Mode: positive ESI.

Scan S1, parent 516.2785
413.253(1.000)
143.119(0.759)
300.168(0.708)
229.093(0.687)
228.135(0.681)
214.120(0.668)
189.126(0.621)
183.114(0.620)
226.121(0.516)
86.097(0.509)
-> By mass alone: 86.097 C5H12N+. Possible markers: 86.097 (leucine or isoleucine immonium). No confident formula. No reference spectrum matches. Retention 153 s.

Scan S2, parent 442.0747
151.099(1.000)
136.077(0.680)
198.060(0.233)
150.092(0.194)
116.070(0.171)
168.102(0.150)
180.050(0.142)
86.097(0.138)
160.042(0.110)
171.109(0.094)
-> By mass alone: 116.070 C5H10NO2+, 86.097 C5H12N+. Tentative formulas, best first: C17H20N3O7S2+ (score 0.17, explains 93%). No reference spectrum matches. Retention 153 s.

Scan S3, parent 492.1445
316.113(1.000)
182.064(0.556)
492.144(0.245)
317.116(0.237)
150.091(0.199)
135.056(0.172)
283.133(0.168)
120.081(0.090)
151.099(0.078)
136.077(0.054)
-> Losses from the precursor: C6H8O6 to 316.113. Tentative composition C22H26N3O8S+. (p = 0.70). Retention 155 s.
Structure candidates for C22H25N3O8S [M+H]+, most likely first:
- 17% COc1c(C)cnc(CSc2nc3ccc(OC4OC(C(=O)O)C(O)C(O)C4O)cc3[nH]2)c1C (in silico)
- 83% other

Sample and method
Organism: Acinonyx jubatus
Instrument: maXis
Study design: Fecal metabolomes of captive cheetahs were profiled during a planned diet change, as part of a study of cheetah liver necrosis syndrome.
This injection: material: feces; treatment: beef-only diet; method: C18 UHPLC, maXis Q-TOF, positive mode; extract: 50% methanol
Title: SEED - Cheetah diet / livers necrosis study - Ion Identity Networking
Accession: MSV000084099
